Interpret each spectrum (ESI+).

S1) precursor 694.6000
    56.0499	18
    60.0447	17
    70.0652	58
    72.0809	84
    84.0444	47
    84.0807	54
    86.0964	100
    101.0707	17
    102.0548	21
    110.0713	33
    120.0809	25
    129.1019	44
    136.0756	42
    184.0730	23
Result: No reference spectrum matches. No confident formula. By mass alone: 136.0756 C8H10NO+, 129.1019 C6H13N2O+, 120.0809 C8H10N+, 110.0713 C5H8N3+, 102.0548 C4H8NO2+, 101.0707 C4H9N2O+, 86.0964 C5H12N+, 84.0807 C5H10N+, 84.0444 C4H6NO+, 72.0809 C4H10N+, 70.0652 C4H8N+, 60.0447 C2H6NO+, 56.0499 C3H6N+. Possible markers: 136.0756 (tyrosine immonium), 120.0809 (phenylalanine immonium), 110.0713 (histidine immonium). RT = 234 s

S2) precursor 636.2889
    70.0653	9 <C4H8N+>
    72.0809	3
    84.0443	4 <C4H6NO+>
    84.0808	4 <C5H10N+>
    86.0963	39 <C5H12N+>
    104.1068	100 <C5H14NO+>
    105.1095	3
    120.0803	3
    129.1022	4
    136.0756	3
    146.9813	9 <C2H5NaO4P+>
    184.0732	33
    453.2248	20
    577.2161	12 <C27H39NaO10P+>
Result: Tentative composition C30H48NNaO10P+. This ion alone may not settle the call. RT = 235 s

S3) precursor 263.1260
    55.0545	17 <C4H7+>
    57.0338	9
    79.0545	9 <C6H7+>
    83.0854	26 <C6H11+>
    91.0541	14 <C7H7+>
    107.0852	9 <C8H11+>
    109.0644	11
    117.0700	8 <C9H9+>
    133.0638	9 <C7H7N3+•>
    147.0794	11 <C8H9N3+•>
    163.0749	9
    189.0915	8
    245.1158	12
    263.1258	100 <C14H16N4Na+ precursor>
Result: [M+Na]+ of C14H16N4; a weak lead is Imiquimod, CC(C)Cn1cnc2c(N)nc3ccccc3c21 or something close to it. RT = 235 s.
Ranked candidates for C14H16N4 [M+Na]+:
- Imiquimod, CC(C)Cn1cnc2c(N)nc3ccccc3c21 0.34
- something else 0.66

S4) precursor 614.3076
    60.0811	6 <C3H10N+>
    86.0964	21 <C5H12N+>
    104.1068	81 <C5H14NO+>
    124.9995	7 <C2H6O4P+>
    184.0730	100 <C5H15NO4P+>
    185.0765	3
    614.3046	3 <C30H49NO10P+ precursor>
Result: Tentative composition C30H49NO10P+. Class: Glycerophospholipids. RT = 235 s

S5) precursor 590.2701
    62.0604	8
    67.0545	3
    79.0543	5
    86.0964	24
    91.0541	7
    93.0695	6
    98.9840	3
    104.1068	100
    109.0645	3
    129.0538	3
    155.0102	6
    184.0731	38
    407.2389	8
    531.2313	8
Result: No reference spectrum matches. No confident formula. By mass alone: 104.1068 C5H14NO+, 93.0695 C7H9+, 91.0541 C7H7+, 86.0964 C5H12N+, 79.0543 C6H7+, 62.0604 C2H8NO+. Possible markers: 104.1068 (choline). RT = 236 s

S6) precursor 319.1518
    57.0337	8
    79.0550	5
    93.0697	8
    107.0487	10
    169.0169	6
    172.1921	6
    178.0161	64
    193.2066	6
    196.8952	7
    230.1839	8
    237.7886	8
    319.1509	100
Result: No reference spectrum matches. No confident formula. By mass alone: 107.0487 C7H7O+, 93.0697 C7H9+, 57.0337 C3H5O+. RT = 237 s

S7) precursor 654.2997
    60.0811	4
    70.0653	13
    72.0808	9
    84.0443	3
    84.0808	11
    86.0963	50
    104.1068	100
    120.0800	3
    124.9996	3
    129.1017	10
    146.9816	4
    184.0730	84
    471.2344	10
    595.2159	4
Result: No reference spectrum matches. Formula candidates: C34H44N3O10+, score 0.08. By mass alone: 129.1017 C6H13N2O+, 104.1068 C5H14NO+, 86.0963 C5H12N+, 84.0808 C5H10N+, 72.0808 C4H10N+, 70.0653 C4H8N+. Possible markers: 104.1068 (choline). RT = 237 s

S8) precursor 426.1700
    250.1437	4
    280.0994	100 <C14H18NO3S+>
    281.1030	9
    282.1148	16 <C14H20NO3S+>
    323.1418	3
    408.1595	7 <C19H26N3O5S+>
    409.1432	5 <C19H25N2O6S+>
    426.1637	4 <C19H28N3O6S+ precursor>
Result: Tentative composition C19H28N3O6S+. RT = 239 s.
Ranked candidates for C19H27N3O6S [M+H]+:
- NC(CCC(=O)NC(CSCCCc1ccccc1)C(=O)NCC(=O)O)C(=O)O 0.18
- something else 0.82

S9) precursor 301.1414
    58.0654	13
    81.0699	7 <C6H9+>
    85.0282	10 <C4H5O2+>
    95.0488	8 <C6H7O+>
    107.0489	9 <C7H7O+>
    161.0957	9 <C11H13O+>
    241.1237	11
    301.1410	100 <C16H22NaO4+ precursor>
Result: Tentative composition C16H22NaO4+. A better scan would help confirm this. RT = 240 s

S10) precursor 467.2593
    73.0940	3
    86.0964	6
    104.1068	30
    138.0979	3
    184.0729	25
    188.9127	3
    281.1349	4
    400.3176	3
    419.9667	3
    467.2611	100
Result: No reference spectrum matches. No confident formula. By mass alone: 104.1068 C5H14NO+, 86.0964 C5H12N+. Possible markers: 104.1068 (choline). RT = 240 s

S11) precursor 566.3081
    60.0445	4
    60.0812	4 <C3H10N+>
    70.0653	7 <C4H8N+>
    72.0809	5 <C4H10N+>
    86.0964	29 <C5H12N+>
    104.1068	94 <C5H14NO+>
    184.0732	100 <C5H15NO4P+>
    309.2896	4
    335.2675	4
    470.5698	5
Result: Ion C26H49NO10P+, likely [M+H]+ of C26H48NO10P; structure open. RT = 241 s.
Ranked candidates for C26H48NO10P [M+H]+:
- CCCCCC(O)C=CC1C(O)CC(O)C1CC=CCC(=O)OC(CO)COP(=O)([O-])OCC[N+](C)(C)C (in silico) 0.21
- something else 0.79

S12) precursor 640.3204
    70.0654	7 <C4H8N+>
    84.0806	2
    86.0963	25 <C5H12N+>
    104.1068	100 <C5H14NO+>
    105.1100	4
    120.0808	3
    129.1021	3
    146.9814	6 <C2H5NaO4P+>
    184.0733	7
    457.2547	11
    581.2454	8 <C27H43NaO10P+>
Result: Tentatively the lipid PC 22:4;O2 (C30H52NO10P, [M+Na]+). A better scan would help confirm this. RT = 241 s

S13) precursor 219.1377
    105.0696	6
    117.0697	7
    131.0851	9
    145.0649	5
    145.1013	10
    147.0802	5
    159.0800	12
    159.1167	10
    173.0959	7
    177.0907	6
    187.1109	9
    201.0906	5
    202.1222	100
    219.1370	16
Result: Tentative composition C14H19O2+. Some main peaks are unassigned, so the spectrum may be mixed. RT = 242 s

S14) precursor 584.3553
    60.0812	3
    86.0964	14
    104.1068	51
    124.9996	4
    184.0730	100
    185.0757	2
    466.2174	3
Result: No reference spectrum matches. Formula candidates: C32H51NNaO7+, score 0.17. By mass alone: 104.1068 C5H14NO+, 86.0964 C5H12N+. Possible markers: 104.1068 (choline). RT = 242 s

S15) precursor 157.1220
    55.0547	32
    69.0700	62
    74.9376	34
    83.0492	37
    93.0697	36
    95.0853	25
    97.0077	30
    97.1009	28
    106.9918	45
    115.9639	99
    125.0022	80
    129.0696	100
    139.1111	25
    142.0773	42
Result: Ion C9H17O2+, likely [M+H]+ of C9H16O2; structure open. RT = 243 s

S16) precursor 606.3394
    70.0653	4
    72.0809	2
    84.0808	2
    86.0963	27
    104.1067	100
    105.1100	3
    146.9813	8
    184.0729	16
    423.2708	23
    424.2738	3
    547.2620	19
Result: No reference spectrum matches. No confident formula. By mass alone: 104.1067 C5H14NO+, 86.0963 C5H12N+. Possible markers: 104.1067 (choline). RT = 245 s

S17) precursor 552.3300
    60.0810	4
    70.0653	4
    72.0809	5 <C4H10N+>
    86.0964	27 <C5H12N+>
    88.9307	2
    104.1067	75 <C5H14NO+>
    109.0640	3
    119.1560	3
    124.9997	4 <C2H6O4P+>
    184.0729	100 <C5H15NO4P+>
    185.0764	3
    226.2191	3
    349.9631	3
Result: Tentatively the lipid LPC 18:2;O2 (C26H50NO9P, [M+H]+). RT = 247 s

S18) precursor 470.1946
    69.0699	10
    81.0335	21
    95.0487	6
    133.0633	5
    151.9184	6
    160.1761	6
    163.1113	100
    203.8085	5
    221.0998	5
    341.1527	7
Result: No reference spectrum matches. Formula candidates: C21H32N3O7S+, score 0.30. By mass alone: 163.1113 C11H15O+, 95.0487 C6H7O+, 81.0335 C5H5O+, 69.0699 C5H9+. RT = 248 s

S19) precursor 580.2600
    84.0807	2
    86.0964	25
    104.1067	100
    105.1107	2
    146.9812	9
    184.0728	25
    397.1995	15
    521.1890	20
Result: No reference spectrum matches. No confident formula. By mass alone: 104.1067 C5H14NO+, 86.0964 C5H12N+. Possible markers: 104.1067 (choline). RT = 249 s

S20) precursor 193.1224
    58.0655	27
    91.0540	18 <C7H7+>
    95.0489	26 <C6H7O+>
    105.0696	34 <C8H9+>
    107.0852	19 <C8H11+>
    119.0855	26 <C9H11+>
    133.0647	31 <C9H9O+>
    133.1008	48 <C10H13+>
    135.0437	69 <C8H7O2+>
    135.1165	45 <C10H15+>
    147.1167	23 <C11H15+>
    151.1115	28 <C10H15O+>
    175.1479	42
    193.1219	100 <C12H17O2+ precursor>
Result: [M+H-H2O]+ of C12H18O3; a weak lead is Jasmonic acid, CCC=CCC1C(=O)CCC1CC(=O)O or something close to it. RT = 249 s.
Ranked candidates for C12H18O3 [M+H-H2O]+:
- Jasmonic acid, CCC=CCC1C(=O)CCC1CC(=O)O 0.27
- something else 0.73

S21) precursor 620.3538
    60.0811	3
    70.0654	3
    84.0806	3
    86.0964	25 <C5H12N+>
    104.1068	100 <C5H14NO+>
    105.1102	8
    124.9993	6 <C2H6O4P+>
    146.9809	2
    184.0729	76 <C5H15NO4P+>
    185.0760	6
    437.2883	3
    561.2791	7 <C27H46O10P+>
Result: Tentative composition C30H55NO10P+. A better scan would help confirm this. RT = 249 s

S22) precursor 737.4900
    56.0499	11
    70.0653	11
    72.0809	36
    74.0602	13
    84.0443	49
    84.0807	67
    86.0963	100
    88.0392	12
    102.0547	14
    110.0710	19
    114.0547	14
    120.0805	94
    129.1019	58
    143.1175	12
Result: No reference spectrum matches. No confident formula. By mass alone: 143.1175 C7H15N2O+, 129.1019 C6H13N2O+, 120.0805 C8H10N+, 114.0547 C5H8NO2+, 110.0710 C5H8N3+, 102.0547 C4H8NO2+, 88.0392 C3H6NO2+, 86.0963 C5H12N+, 84.0807 C5H10N+, 84.0443 C4H6NO+, 74.0602 C3H8NO+, 72.0809 C4H10N+, 70.0653 C4H8N+, 56.0499 C3H6N+. Possible markers: 120.0805 (phenylalanine immonium), 110.0710 (histidine immonium), 86.0963 (leucine or isoleucine immonium). RT = 250 s

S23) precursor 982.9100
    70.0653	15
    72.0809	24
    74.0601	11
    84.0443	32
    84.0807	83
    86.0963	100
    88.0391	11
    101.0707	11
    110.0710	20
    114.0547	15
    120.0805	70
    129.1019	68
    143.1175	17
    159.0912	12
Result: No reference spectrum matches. No confident formula. By mass alone: 159.0912 C10H11N2+, 143.1175 C7H15N2O+, 129.1019 C6H13N2O+, 120.0805 C8H10N+, 114.0547 C5H8NO2+, 110.0710 C5H8N3+, 101.0707 C4H9N2O+, 88.0391 C3H6NO2+, 86.0963 C5H12N+, 84.0807 C5H10N+, 84.0443 C4H6NO+, 74.0601 C3H8NO+, 72.0809 C4H10N+, 70.0653 C4H8N+. Possible markers: 120.0805 (phenylalanine immonium), 110.0710 (histidine immonium), 86.0963 (leucine or isoleucine immonium). RT = 252 s

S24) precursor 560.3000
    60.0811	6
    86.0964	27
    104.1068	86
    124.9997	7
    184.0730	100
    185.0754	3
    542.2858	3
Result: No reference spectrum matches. Formula candidates: C24H51NO9PS+, score 0.19. By mass alone: 104.1068 C5H14NO+, 86.0964 C5H12N+, 60.0811 C3H10N+. Possible markers: 104.1068 (choline). RT = 253 s

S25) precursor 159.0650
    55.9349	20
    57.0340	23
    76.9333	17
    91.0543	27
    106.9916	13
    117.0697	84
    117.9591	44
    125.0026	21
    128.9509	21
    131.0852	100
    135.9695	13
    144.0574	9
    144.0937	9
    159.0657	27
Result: Tentative composition C7H11O4+. A better scan would help confirm this. RT = 253 s

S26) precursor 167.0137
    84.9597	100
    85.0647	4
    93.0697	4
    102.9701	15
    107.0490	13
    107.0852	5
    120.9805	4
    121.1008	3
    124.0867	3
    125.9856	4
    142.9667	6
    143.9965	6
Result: Likely inorganic or metal-containing ion. RT = 254 s

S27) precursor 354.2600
    71.0858	6 <C5H11+>
    79.0541	7 <C6H7+>
    81.0700	9 <C6H9+>
    107.0490	5 <C7H7O+>
    107.0853	6 <C8H11+>
    109.0647	5 <C7H9O+>
    155.0848	6 <C12H11+>
    169.1005	5 <C13H13+>
    276.2316	24 <C18H30NO+>
    277.2143	20
    292.2274	6 <C18H30NO2+>
    294.2416	100 <C18H32NO2+>
    336.1655	6
    354.2644	21 <C20H36NO4+ precursor>
Result: Tentative composition C20H36NO4+. RT = 254 s

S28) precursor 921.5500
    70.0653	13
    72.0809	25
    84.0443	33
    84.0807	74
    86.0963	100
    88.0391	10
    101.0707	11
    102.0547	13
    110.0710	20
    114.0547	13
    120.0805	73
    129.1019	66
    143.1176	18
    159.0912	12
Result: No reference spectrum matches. No confident formula. By mass alone: 159.0912 C10H11N2+, 143.1176 C7H15N2O+, 129.1019 C6H13N2O+, 120.0805 C8H10N+, 114.0547 C5H8NO2+, 110.0710 C5H8N3+, 102.0547 C4H8NO2+, 101.0707 C4H9N2O+, 88.0391 C3H6NO2+, 86.0963 C5H12N+, 84.0807 C5H10N+, 84.0443 C4H6NO+, 72.0809 C4H10N+, 70.0653 C4H8N+. Possible markers: 120.0805 (phenylalanine immonium), 110.0710 (histidine immonium), 86.0963 (leucine or isoleucine immonium). RT = 255 s

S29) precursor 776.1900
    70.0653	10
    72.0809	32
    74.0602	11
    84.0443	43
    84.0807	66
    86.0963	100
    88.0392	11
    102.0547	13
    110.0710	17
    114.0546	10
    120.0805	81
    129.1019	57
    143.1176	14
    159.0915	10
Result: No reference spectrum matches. No confident formula. By mass alone: 159.0915 C10H11N2+, 143.1176 C7H15N2O+, 129.1019 C6H13N2O+, 120.0805 C8H10N+, 114.0546 C5H8NO2+, 110.0710 C5H8N3+, 102.0547 C4H8NO2+, 88.0392 C3H6NO2+, 86.0963 C5H12N+, 84.0807 C5H10N+, 84.0443 C4H6NO+, 74.0602 C3H8NO+, 72.0809 C4H10N+, 70.0653 C4H8N+. Possible markers: 120.0805 (phenylalanine immonium), 110.0710 (histidine immonium), 84.0807 (lysine or pipecolate immonium). RT = 256 s

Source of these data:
Organism: Mus musculus
Instrument: Q Exactive
Preparation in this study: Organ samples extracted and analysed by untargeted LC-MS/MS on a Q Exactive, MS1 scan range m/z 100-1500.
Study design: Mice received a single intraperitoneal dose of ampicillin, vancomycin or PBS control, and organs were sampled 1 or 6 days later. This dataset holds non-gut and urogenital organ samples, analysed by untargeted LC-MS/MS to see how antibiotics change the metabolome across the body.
Sample: sex: female
Title: ABX 3D Mouse Plates 22-28
